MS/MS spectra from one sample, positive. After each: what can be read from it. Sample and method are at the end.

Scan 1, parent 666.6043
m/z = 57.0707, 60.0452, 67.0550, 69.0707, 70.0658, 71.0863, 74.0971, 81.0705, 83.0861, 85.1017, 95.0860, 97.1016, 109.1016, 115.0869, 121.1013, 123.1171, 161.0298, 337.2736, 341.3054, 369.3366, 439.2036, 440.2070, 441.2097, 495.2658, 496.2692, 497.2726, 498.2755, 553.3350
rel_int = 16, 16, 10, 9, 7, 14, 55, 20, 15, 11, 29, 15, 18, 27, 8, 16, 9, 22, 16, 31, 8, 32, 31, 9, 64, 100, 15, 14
annotation = C4H9+, -, C5H7+, C5H9+, -, C5H11+, -, C6H9+, C6H11+, C6H13+, C7H11+, C7H13+, C8H13+, -, C9H13+, -, -, C21H37O3+, C21H41O3+, C23H45O3+, -, -, -, -, -, -, -, -
Result: Ion formula C41H80NO5+; adduct and structure open. Class: Glycerolipids. RT 9.2 min.

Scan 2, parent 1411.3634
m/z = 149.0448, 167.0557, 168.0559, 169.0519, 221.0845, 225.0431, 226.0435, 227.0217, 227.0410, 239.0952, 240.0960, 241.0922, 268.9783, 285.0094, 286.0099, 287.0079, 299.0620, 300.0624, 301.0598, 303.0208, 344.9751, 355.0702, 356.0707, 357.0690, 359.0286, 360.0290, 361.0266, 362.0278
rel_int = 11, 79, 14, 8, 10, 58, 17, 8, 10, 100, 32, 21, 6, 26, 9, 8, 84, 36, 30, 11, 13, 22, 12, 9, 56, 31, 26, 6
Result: Likely siloxane background ion. RT 10.9 min.

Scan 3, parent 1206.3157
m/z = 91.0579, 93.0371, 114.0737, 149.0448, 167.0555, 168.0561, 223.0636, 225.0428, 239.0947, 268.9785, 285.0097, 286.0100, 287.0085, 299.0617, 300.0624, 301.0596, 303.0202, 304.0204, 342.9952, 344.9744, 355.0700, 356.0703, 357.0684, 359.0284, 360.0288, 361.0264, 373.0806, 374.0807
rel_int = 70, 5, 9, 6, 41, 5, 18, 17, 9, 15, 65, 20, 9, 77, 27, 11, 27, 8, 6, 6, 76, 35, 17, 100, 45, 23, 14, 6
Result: Likely siloxane background ion. RT 9.0 min.

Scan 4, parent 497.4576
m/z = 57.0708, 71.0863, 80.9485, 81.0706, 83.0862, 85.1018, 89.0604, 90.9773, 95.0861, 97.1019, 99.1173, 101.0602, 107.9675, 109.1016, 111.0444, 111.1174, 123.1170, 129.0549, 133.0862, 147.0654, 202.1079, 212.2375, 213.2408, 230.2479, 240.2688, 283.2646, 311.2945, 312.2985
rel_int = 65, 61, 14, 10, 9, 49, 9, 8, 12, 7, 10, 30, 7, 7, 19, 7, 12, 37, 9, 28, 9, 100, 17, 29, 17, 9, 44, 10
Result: Small ions: 133.0862 C6H13O3+, 129.0549 C6H9O3+, 111.1174 C8H15+, 111.0444 C6H7O2+, 109.1016 C8H13+, 101.0602 C5H9O2+, 99.1173 C7H15+, 97.1019 C7H13+, 95.0861 C7H11+, 89.0604 C4H9O2+, 85.1018 C6H13+, 83.0862 C6H11+, 81.0706 C6H9+, 71.0863 C5H11+, 57.0708 C4H9+. No confident formula. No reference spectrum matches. RT 7.6 min.

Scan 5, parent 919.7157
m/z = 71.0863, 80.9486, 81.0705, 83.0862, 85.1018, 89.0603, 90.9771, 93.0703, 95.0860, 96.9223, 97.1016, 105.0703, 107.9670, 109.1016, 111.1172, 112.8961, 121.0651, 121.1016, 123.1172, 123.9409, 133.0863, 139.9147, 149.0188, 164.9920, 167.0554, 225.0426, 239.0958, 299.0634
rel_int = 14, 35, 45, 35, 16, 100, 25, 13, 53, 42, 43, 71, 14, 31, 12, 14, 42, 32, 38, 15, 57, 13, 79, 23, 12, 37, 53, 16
annotation = C5H11+, -, C6H9+, C6H11+, C6H13+, -, -, C7H9+, C7H11+, -, C7H13+, C8H9+, -, C8H13+, C8H15+, -, C8H9O+, C9H13+, -, -, -, -, -, -, C5H11O6+, -, -, -
Result: Ion formula probably C57H100KO6+. RT 10.7 min.

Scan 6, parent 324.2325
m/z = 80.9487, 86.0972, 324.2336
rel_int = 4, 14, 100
annotation = -, C5H12N+, precursor
Result: Ion formula probably C22H30NO+. A better scan would help confirm this. RT 6.8 min.

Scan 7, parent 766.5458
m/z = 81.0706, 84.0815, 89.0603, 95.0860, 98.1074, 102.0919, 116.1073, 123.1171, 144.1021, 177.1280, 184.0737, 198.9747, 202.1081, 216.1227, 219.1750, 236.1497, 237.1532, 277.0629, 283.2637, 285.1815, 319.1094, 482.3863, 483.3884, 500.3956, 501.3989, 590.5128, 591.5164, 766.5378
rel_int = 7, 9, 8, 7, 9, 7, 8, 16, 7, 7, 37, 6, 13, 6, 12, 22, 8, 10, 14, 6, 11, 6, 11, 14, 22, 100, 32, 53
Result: Small ions: 116.1073 C6H14NO+, 102.0919 C5H12NO+, 95.0860 C7H11+, 89.0603 C4H9O2+, 84.0815 C5H10N+, 81.0706 C6H9+. No confident formula. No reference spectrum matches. RT 7.6 min.

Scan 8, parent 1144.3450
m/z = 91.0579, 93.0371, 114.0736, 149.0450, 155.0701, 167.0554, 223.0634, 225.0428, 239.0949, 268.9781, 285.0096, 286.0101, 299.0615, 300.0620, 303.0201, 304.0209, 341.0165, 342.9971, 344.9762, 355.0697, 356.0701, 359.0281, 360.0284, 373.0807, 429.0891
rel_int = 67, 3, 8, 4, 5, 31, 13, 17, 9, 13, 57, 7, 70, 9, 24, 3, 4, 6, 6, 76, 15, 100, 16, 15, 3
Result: Likely siloxane background ion. RT 9.1 min.

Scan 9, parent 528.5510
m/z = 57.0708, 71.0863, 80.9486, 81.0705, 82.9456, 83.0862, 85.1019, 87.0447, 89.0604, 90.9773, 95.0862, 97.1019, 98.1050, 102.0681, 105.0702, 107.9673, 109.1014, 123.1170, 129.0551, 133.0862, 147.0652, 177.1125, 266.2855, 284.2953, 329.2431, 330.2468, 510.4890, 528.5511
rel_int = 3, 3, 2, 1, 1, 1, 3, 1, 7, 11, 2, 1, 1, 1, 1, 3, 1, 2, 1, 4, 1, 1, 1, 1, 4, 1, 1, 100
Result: Small ions: 133.0862 C6H13O3+, 129.0551 C6H9O3+, 109.1014 C8H13+, 105.0702 C8H9+, 97.1019 C7H13+, 95.0862 C7H11+, 89.0604 C4H9O2+, 87.0447 C4H7O2+, 85.1019 C6H13+, 83.0862 C6H11+, 81.0705 C6H9+, 71.0863 C5H11+. No confident formula. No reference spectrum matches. RT 7.0 min.

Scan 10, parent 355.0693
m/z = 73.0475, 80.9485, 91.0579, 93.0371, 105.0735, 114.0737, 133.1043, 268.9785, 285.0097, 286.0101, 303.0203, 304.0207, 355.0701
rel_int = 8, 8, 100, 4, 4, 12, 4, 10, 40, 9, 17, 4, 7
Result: Likely siloxane background ion. RT 10.1 min.

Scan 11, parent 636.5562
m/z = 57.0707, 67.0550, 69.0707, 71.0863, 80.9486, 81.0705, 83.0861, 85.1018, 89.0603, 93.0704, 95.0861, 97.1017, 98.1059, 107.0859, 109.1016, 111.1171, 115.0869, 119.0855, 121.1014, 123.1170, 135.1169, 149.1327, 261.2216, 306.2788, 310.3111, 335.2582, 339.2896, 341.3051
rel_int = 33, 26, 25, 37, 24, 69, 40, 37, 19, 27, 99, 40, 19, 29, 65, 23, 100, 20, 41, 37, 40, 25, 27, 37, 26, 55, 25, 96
annotation = C4H9+, C5H7+, C5H9+, C5H11+, -, C6H9+, C6H11+, C6H13+, -, C7H9+, C7H11+, C7H13+, -, C8H11+, C8H13+, C8H15+, -, C9H11+, C9H13+, -, C10H15+, C11H17+, C18H29O+, -, C20H40NO+, C21H35O3+, C21H39O3+, C21H41O3+
Result: Ion formula C39H74NO5+; adduct and structure open. Class: Glycerolipids. RT 8.6 min.

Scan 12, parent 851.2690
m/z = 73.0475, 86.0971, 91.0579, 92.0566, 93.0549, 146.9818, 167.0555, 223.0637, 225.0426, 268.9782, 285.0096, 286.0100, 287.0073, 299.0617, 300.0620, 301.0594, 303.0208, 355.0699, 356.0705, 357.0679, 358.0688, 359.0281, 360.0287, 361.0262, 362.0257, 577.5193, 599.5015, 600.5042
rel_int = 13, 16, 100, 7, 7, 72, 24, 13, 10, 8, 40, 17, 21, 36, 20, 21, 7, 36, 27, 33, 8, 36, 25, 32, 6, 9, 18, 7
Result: Small ions: 93.0549 C3H9O3+, 86.0971 C5H12N+. No confident formula. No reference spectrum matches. RT 8.2 min.

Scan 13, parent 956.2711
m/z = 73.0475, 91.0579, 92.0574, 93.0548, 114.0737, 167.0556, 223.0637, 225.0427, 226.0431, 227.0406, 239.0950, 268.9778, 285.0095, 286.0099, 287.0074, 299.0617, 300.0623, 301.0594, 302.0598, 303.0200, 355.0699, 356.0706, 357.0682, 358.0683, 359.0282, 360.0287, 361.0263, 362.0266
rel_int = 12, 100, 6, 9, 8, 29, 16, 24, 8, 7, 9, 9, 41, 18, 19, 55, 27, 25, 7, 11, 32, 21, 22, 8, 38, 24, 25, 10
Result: Small ions: 93.0548 C3H9O3+. No confident formula. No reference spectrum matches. RT 9.9 min.

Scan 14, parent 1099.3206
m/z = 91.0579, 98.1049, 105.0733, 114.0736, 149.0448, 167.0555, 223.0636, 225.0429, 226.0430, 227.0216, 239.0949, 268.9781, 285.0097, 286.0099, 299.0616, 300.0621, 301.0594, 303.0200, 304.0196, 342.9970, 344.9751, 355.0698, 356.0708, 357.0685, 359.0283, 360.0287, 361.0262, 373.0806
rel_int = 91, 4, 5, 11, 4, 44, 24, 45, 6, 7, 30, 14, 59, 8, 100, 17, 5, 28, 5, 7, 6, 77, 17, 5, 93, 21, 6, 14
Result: Likely siloxane background ion. RT 12.1 min.

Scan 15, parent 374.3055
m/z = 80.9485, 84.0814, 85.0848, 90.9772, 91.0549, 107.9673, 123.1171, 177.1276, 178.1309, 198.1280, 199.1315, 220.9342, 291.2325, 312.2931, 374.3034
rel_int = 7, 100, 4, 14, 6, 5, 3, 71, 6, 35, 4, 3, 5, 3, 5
annotation = -, C5H10N+, -, -, C7H7+, -, -, C12H17O+, -, C14H16N+, -, -, C19H31O2+ (C5H9N lost), -, precursor
Result: Ion formula probably C24H40NO2+. RT 6.0 min.

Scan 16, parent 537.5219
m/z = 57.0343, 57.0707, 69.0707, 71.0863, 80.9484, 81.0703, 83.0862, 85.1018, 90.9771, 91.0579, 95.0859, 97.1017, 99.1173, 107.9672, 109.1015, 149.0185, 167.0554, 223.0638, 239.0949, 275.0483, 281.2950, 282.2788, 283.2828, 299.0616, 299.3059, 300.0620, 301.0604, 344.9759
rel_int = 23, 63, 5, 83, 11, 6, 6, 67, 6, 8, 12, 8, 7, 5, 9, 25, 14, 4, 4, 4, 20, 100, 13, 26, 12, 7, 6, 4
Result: Small ions: 109.1015 C8H13+, 99.1173 C7H15+, 97.1017 C7H13+, 95.0859 C7H11+, 85.1018 C6H13+, 83.0862 C6H11+, 81.0703 C6H9+, 71.0863 C5H11+, 57.0707 C4H9+, 57.0343 C3H5O+. No confident formula. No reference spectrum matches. RT 12.4 min.

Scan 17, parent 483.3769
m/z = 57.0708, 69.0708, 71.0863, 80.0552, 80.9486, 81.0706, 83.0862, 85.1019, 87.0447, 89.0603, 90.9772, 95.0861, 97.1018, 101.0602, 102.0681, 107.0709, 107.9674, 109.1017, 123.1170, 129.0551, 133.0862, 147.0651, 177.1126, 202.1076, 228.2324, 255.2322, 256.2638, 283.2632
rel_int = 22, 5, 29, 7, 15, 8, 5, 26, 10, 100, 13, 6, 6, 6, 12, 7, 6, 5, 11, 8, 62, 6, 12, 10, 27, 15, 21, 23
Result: Small ions: 133.0862 C6H13O3+, 129.0551 C6H9O3+, 109.1017 C8H13+, 107.0709 C4H11O3+, 101.0602 C5H9O2+, 97.1018 C7H13+, 95.0861 C7H11+, 89.0603 C4H9O2+, 87.0447 C4H7O2+, 85.1019 C6H13+, 83.0862 C6H11+, 81.0706 C6H9+, 71.0863 C5H11+, 69.0708 C5H9+, 57.0708 C4H9+. No confident formula. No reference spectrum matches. RT 6.8 min.

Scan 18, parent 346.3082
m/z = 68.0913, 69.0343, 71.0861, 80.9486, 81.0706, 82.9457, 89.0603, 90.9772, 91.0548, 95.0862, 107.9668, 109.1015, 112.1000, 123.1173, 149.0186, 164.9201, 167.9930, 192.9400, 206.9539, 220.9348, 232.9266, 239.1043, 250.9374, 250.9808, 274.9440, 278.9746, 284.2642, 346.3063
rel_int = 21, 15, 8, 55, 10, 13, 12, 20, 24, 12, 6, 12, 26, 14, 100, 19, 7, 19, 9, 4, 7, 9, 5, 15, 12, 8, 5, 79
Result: Small ions: 109.1015 C8H13+, 95.0862 C7H11+, 91.0548 C7H7+, 89.0603 C4H9O2+, 81.0706 C6H9+, 71.0861 C5H11+, 69.0343 C4H5O+. No confident formula. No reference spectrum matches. RT 6.7 min.

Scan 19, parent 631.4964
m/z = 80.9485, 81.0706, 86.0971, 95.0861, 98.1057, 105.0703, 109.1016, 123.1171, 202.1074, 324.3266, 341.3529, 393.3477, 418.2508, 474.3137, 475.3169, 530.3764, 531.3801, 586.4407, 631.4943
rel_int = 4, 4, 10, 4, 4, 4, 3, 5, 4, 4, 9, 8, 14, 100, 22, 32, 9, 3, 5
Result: Small ions: 86.0971 C5H12N+. No confident formula. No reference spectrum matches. RT 7.8 min.

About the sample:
Sample origin: Mus musculus
MS platform: Q Exactive Plus
Treatment: acetamiprid
Material: cells
Strain: Neuro-2a
Project: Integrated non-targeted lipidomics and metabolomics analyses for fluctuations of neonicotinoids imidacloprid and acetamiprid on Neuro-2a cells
